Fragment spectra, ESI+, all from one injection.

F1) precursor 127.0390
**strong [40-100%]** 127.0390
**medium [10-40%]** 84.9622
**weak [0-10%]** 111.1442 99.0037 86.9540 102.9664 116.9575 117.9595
Ion formula probably C6H7O3+. Retention 8.1 min.

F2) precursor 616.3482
**strong [40-100%]** 616.3475 [C27H55NO12P+ precursor] 313.2718
**medium [10-40%]** 188.0930 [C8H14NO4+] 532.3003 598.3360 [C27H53NO11P+ loss of H2O] 533.3079 [C23H50O11P+ loss of C4H5NO] 580.3199 184.0741 [C5H15NO4P+] 294.0754 437.2077 314.2814 562.3154 [C27H49NO9P+ loss of 3 H2O]
**weak [0-10%]** 122.0633 220.0366 [C7H11NO5P+] 247.9320 140.0690 125.9928 206.1048 599.3337 276.0693 411.2054 597.2583 104.0992 382.2767 124.9937 143.0867 [C11H11+] 248.9151 286.9885 445.5003 454.2903 [C21H45NO7P+] 288.0114 [C6H11NO10P+] 507.0306 514.2397 [C21H41NO11P+] 582.3009 [C26H49NO11P+ loss of CH6O] 292.1466 245.9401
C27H55NO12P+; most likely C27H54NO12P as [M+H]+. No structure assigned. Likely class: Glycerophospholipids. This scan alone may not settle the call. (p = 0.80). Retention 8.0 min.
Possible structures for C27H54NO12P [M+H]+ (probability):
  CCCCCCCCCCCCCCCC(=O)OCC(O)COP(=O)(O)OCCNCC1(O)OCC(O)C(O)C1O (0.28)
  CCCCCCCCCCCCCCCC(=O)OC(CO)COP(=O)(O)OCCNCC1(O)OCC(O)C(O)C1O (0.09)
  other (0.63)

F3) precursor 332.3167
**strong [40-100%]** 332.3172 [C19H42NO3+ precursor]
**medium [10-40%]** 284.2966 [C18H38NO+ loss of CH4O2]
**weak [0-10%]** 285.3014 122.0812 [C4H12NO3+] 149.0596 315.3118 238.2581 118.0830 88.0777 113.9935 128.9975
C19H42NO3+; most likely C19H41NO3 as [M+H]+. No structure assigned. (p = 0.76). Retention 7.9 min.
Possible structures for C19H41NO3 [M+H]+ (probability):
  CCCCCCCCCCCCCCC[N+]([O-])(CCO)CCO (in silico) (0.20)
  other (0.80)

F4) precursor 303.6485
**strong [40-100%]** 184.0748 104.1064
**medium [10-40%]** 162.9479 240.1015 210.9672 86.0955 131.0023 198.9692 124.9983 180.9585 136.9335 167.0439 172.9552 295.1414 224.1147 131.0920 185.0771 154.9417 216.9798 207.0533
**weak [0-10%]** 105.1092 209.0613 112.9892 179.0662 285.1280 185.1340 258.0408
Fragments with one fitting formula: 86.0955 C5H12N+. Retention 8.0 min.

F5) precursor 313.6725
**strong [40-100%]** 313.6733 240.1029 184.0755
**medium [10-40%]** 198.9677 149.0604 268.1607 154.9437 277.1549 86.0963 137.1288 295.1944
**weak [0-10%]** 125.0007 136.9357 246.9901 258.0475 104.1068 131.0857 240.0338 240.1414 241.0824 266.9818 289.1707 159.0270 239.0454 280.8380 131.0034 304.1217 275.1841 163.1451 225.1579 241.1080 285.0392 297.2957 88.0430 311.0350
Fragments with one fitting formula: 104.1068 C5H14NO+, 86.0963 C5H12N+. Retention 8.1 min.

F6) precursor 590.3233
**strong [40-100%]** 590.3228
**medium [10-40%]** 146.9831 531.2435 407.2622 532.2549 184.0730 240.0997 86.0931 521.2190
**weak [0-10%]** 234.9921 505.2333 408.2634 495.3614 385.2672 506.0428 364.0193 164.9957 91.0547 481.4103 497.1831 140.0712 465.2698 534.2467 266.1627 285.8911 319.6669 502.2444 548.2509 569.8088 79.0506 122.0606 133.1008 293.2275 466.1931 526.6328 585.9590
Tentatively the lipid LPC 22:6 (C30H50NO7P, [M+Na]+). Retention 7.9 min.

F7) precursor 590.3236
**strong [40-100%]** 590.3229
**medium [10-40%]** 146.9819 [C2H5NaO4P+] 531.2491 [C27H41NaO7P+ loss of C3H9N] 385.2732 407.2577
**weak [0-10%]** 86.0964 [C5H12N+] 532.2554 587.3116 587.8227 386.2776 184.0704 367.1970 588.3165 240.1000 408.2591 568.3415 147.1169 [C11H15+] 117.0689 133.0998 395.1794 503.1954 531.1604 212.0546 164.9947 147.9840 109.1022 [C8H13+] 533.2701 521.2007 157.1006 203.1469 91.0556 121.0984 104.1070 228.9779 460.9570 93.0708
Tentatively the lipid LPC 22:6 (C30H50NO7P, [M+Na]+). (p = 0.64). Retention 7.9 min.

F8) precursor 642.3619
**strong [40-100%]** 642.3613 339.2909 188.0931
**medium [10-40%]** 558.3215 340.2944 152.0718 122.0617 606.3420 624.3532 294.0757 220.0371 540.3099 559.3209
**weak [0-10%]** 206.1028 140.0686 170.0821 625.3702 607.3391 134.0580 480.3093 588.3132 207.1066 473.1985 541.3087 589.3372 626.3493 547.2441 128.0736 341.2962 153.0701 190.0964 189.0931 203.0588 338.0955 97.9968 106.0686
Mass differences fit H2O to 624.3532, 2 H2O to 606.3420. Fragments with one fitting formula: 152.0718 C8H10NO2+. Retention 8.1 min.

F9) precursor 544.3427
**strong [40-100%]** 184.0740 [C5H15NO4P+] 544.3384 [C28H51NO7P+ precursor]
**weak [0-10%]** 104.1056 542.3250 125.0011 185.0747
Tentatively the lipid LPC 20:4 (C28H50NO7P, [M+H]+). This scan alone may not settle the call. (p = 0.69). Retention 8.1 min.

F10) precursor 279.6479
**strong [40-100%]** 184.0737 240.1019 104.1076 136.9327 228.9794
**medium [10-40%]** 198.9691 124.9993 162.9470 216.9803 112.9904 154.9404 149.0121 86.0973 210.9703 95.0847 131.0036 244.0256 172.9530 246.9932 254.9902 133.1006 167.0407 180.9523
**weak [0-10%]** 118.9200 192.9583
Not annotated. Retention 7.9 min.

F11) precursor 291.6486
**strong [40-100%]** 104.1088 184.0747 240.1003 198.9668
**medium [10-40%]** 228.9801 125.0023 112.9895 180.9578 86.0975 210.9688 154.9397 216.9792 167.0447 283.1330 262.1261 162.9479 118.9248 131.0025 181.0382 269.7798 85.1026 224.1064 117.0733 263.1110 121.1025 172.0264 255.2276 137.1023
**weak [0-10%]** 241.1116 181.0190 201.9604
Fragments with one fitting formula: 86.0975 C5H12N+, 85.1026 C6H13+. Retention 8.0 min.

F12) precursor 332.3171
**strong [40-100%]** 332.3171 [C19H42NO3+ precursor]
**medium [10-40%]** 284.2959 [C18H38NO+ loss of CH4O2]
**weak [0-10%]** 285.3020 122.0798 118.0879 88.0746 149.0581 95.0177 173.7954 84.9882 314.3078 194.0015
The ion is C19H42NO3+. This scan alone may not settle the call. (p = 0.90). Retention 7.9 min.

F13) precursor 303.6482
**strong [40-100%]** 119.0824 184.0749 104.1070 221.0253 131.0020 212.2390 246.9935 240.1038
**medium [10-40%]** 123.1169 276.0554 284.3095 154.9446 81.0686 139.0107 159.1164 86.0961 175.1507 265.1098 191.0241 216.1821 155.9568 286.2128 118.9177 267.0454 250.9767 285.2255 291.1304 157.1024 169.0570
Fragments with one fitting formula: 86.0961 C5H12N+. Retention 8.0 min.

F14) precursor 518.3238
**strong [40-100%]** 518.3198 184.0744
**medium [10-40%]** 459.2515 146.9831 104.1083 515.3179 313.2735
**weak [0-10%]** 86.0964 516.3159 515.8124 124.9952 503.3320 337.2804 266.9816 213.9971 460.0122 314.2900 433.2634 166.0639 415.2228 459.1880 136.0506 140.0653 199.0345 471.5449 113.1376 164.9863 253.1716 149.0148 313.3117 410.9321 470.7945 502.3331
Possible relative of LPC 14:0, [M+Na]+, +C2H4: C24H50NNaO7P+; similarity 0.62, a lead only. Mass differences fit C3H9N to 459.2515. Fragments with one fitting formula: 104.1083 C5H14NO+, 86.0964 C5H12N+. Retention 8.1 min.

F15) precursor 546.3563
**strong [40-100%]** 184.0740 [C5H15NO4P+] 546.3555 [C28H53NO7P+ precursor]
**medium [10-40%]** 544.3389
**weak [0-10%]** 185.0767 125.0002 [C2H6O4P+] 104.1056 86.0967
C28H53NO7P+; most likely C28H52NO7P as [M+H]+. No structure assigned. Likely class: Glycerophospholipids. (p = 0.80). Retention 8.1 min.

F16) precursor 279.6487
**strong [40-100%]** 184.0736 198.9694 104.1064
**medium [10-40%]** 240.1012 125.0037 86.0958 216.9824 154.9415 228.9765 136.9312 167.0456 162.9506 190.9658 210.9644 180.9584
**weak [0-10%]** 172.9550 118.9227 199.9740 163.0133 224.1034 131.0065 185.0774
Not annotated. Retention 8.0 min.

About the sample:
Species: Mus musculus
Instrument: maXis
Material: liver
Treatment: poly I:C, no Streptococcus
Data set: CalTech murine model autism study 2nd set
